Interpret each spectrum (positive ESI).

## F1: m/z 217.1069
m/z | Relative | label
55.0547 | 78 | C4H7+
83.0492 | 162 | C5H7O+
89.0596 | 166 | C4H9O2+
101.0597 | 169 | C5H9O2+
111.0439 | 684 | C6H7O2+
112.0474 | 50 | 
127.0749 | 48 | C7H11O2+ (C3H6O3 lost)
129.0544 | 189 | C6H9O3+ (C4H8O2 lost)
155.0701 | 999 | C8H11O3+ (C2H6O2 lost)
156.0735 | 98 | 
173.0807 | 914 | C8H13O4+ (C2H4O lost)
174.0841 | 97 | 
199.0963 | 112 | C10H15O4+ (H2O lost)
217.1069 | 664 | C10H17O5+ (precursor)
Annotation: [M+H]+ of C10H16O5; best candidate, uncertain: Lactone G (AA-DEG), O=C1CCCCC(=O)OCCOCCO1. RT = 2.3 min.
Chance of each structure for C10H16O5 [M+H]+: 63% Lactone G (AA-DEG), O=C1CCCCC(=O)OCCOCCO1 | 37% something else

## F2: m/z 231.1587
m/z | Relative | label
67.0545 | 161 | C5H7+
81.0700 | 217 | C6H9+
93.0698 | 213 | C7H9+
99.0804 | 276 | C6H11O+
107.0855 | 180 | C8H11+
121.1010 | 476 | 
131.0853 | 194 | C10H11+
144.0806 | 999 | 
145.0840 | 136 | 
149.0960 | 424 | C10H13O+ (C2H10O3 lost)
167.1066 | 318 | C10H15O2+ (C2H8O2 lost)
177.0907 | 134 | 
195.1011 | 134 | 
195.1379 | 173 | C12H19O2+ (2 H2O lost)
Annotation: Ion C12H23O4+, likely [M+H]+ of C12H22O4; structure open. RT = 2.3 min.
Chance of each structure for C12H22O4 [M+H]+: 7% 10-ethoxy-10-oxodecanoic acid, CCOC(=O)CCCCCCCCC(=O)O | 3% Dodecanedioic acid, O=C(O)CCCCCCCCCCC(=O)O | 90% something else

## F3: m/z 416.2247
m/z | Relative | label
70.0654 | 382 | 
72.0810 | 467 | 
84.0808 | 166 | 
86.0964 | 999 | 
116.0706 | 132 | 
120.0811 | 104 | 
129.1019 | 135 | 
215.1382 | 100 | 
271.1693 | 98 | C18H23O2+
289.1792 | 81 | C18H25O3+
317.1733 | 197 | C19H25O4+ (CH9NO4 lost)
345.1703 | 133 | C20H25O5+ (H9NO3 lost)
363.1805 | 139 | C20H27O6+ (2 H2O + NH3 lost)
381.1901 | 273 | C20H29O7+ (H2O + NH3 lost)
Annotation: Best ion formula, uncertain: C20H34NO8+. A better scan would help confirm this. RT = 2.2 min

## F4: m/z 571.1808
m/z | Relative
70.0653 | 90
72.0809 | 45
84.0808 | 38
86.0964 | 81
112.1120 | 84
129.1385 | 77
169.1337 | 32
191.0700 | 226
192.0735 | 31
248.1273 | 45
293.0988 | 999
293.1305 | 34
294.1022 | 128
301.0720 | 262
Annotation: By mass alone: 129.1385 C7H17N2+, 112.1120 C7H14N+, 86.0964 C5H12N+, 70.0653 C4H8N+. RT = 2.1 min

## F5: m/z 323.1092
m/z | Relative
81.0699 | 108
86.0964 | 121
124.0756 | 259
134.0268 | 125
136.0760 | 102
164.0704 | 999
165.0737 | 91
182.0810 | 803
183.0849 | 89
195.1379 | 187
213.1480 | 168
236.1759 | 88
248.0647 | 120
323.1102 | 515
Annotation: Ranked ion formulas (unconfirmed): C12H23N2O4S2+ (90% of fragment height). By mass alone: 86.0964 C5H12N+, 81.0699 C6H9+. RT = 2.3 min

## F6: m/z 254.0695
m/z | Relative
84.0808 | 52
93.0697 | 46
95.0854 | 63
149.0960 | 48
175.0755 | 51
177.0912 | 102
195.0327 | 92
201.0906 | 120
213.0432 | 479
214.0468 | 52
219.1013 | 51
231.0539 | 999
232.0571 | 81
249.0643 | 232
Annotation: By mass alone: 95.0854 C7H11+, 84.0808 C5H10N+. RT = 2.3 min

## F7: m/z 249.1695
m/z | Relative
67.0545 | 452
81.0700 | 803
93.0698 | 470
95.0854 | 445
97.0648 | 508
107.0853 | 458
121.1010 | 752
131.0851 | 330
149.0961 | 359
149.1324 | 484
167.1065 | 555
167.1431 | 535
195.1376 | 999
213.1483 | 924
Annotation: Losses from the precursor: 2 H2O to 213.1483, 3 H2O to 195.1376. RT = 2.3 min

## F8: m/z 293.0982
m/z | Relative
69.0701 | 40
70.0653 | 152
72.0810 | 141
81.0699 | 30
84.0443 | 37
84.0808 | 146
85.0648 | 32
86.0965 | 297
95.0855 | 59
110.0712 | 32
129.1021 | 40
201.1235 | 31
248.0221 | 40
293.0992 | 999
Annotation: Ranked ion formulas (unconfirmed): C10H17N2O8+ (88% of fragment height); C11H21N2O3S2+ (88% of fragment height). By mass alone: 95.0855 C7H11+, 86.0965 C5H12N+, 84.0808 C5H10N+, 84.0443 C4H6NO+, 81.0699 C6H9+, 72.0810 C4H10N+, 70.0653 C4H8N+, 69.0701 C5H9+. RT = 2.1 min

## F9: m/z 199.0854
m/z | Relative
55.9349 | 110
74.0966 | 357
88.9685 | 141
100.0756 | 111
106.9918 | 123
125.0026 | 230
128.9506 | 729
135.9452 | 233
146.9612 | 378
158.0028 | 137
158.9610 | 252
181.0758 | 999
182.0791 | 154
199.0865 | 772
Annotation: Ion C12H11N2O+, likely [M+H]+ of C12H10N2O; structure open. Much of the strong signal is not assigned to this ion. RT = 2.0 min

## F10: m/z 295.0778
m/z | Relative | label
70.0653 | 192 | C4H8N+
72.0810 | 320 | C4H10N+
84.0809 | 292 | C5H10N+
86.0965 | 347 | C5H12N+
116.0709 | 91 | C5H10NO2+
120.0809 | 126 | C8H10N+
126.0218 | 109 | C2H8NO3S+
129.1021 | 298 | C6H13N2O+
136.0758 | 212 | C8H10NO+
225.0871 | 114 | 
260.0944 | 228 | 
266.0338 | 145 | 
278.1063 | 107 | 
295.0786 | 999 | C10H19N2O4S2+ (precursor)
Annotation: Best ion formula, uncertain: C10H19N2O4S2+. The call may need more than this one scan. RT = 1.9 min.
Chance of each structure for C10H18N2O4S2 [M+H]+: 26% CCC(C)C1=NC(C(=O)NCCS(=O)(=O)O)CS1 | 74% something else

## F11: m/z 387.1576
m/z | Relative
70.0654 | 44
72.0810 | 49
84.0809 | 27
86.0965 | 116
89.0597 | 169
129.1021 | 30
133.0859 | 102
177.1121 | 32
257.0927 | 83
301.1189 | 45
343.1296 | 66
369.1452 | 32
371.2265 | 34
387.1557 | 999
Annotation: Ranked ion formulas (unconfirmed): C17H27N2O6S+ (83% of fragment height). By mass alone: 89.0597 C4H9O2+, 86.0965 C5H12N+, 84.0809 C5H10N+, 72.0810 C4H10N+, 70.0654 C4H8N+. RT = 2.0 min

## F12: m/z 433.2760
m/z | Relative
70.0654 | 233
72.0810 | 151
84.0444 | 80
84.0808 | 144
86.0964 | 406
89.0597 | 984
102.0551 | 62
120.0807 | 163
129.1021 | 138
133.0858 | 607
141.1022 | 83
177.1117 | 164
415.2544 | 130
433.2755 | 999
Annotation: By mass alone: 120.0807 C8H10N+, 102.0551 C4H8NO2+, 89.0597 C4H9O2+, 86.0964 C5H12N+, 84.0808 C5H10N+, 84.0444 C4H6NO+, 72.0810 C4H10N+, 70.0654 C4H8N+. RT = 2.1 min

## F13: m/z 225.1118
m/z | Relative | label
76.0395 | 339 | 
81.0699 | 110 | C6H9+
91.0542 | 99 | C7H7+
93.0697 | 95 | C7H9+
109.1011 | 999 | C8H13+
119.0854 | 806 | C9H11+
123.1166 | 336 | C9H15+
133.1010 | 253 | C10H13+ (C2H4O4 lost)
137.0960 | 222 | C9H13O+ (C3H4O3 lost)
151.1117 | 127 | C10H15O+ (C2H2O3 lost)
161.0960 | 289 | C11H13O+ (CH2O2 + H2O lost)
165.0909 | 283 | C10H13O2+ (C2H4O2 lost)
179.1064 | 370 | C11H15O2+ (CH2O2 lost)
180.1381 | 162 | 
Annotation: Ion C12H17O4+, likely [M+H]+ of C12H16O4; structure open. RT = 2.3 min

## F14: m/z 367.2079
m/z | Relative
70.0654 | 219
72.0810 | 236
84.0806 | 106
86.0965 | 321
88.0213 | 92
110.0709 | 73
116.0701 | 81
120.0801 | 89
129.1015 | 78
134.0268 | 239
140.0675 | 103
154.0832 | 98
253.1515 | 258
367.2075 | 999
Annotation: By mass alone: 120.0801 C8H10N+, 116.0701 C5H10NO2+, 110.0709 C5H8N3+, 86.0965 C5H12N+, 84.0806 C5H10N+, 72.0810 C4H10N+, 70.0654 C4H8N+. RT = 2.3 min

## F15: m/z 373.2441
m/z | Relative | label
84.0444 | 73 | C4H6NO+
86.0965 | 999 | C5H12N+
102.0550 | 44 | C4H8NO2+
131.1176 | 52 | C6H15N2O+
132.1017 | 327 | C6H14NO2+
157.1335 | 100 | C8H17N2O+
185.1286 | 49 | C9H17N2O2+
189.1235 | 42 | C8H17N2O3+
196.1442 | 68 | C10H18N3O+
197.1283 | 210 | C10H17N2O2+
215.1390 | 224 | C10H19N2O3+
225.1233 | 78 | C11H17N2O3+
242.1495 | 136 | C11H20N3O3+
243.1337 | 107 | C11H19N2O4+
Annotation: [M+H]+ of C17H32N4O5; a weak lead is Gln-Leu-Ile, CCC(C)C(NC(=O)C(CC(C)C)NC(=O)C(N)CCC(N)=O)C(=O)O or something close to it. Class: Carboxylic acids and derivatives. RT = 2.3 min

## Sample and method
Sample origin: Mus musculus
Instrument: Q Exactive
Preparation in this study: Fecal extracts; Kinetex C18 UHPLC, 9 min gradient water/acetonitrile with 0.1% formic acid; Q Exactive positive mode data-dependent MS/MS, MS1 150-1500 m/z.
Strain: C57BL/6N
Material: feces
Method: C18 UHPLC, Q Exactive, positive mode
Project: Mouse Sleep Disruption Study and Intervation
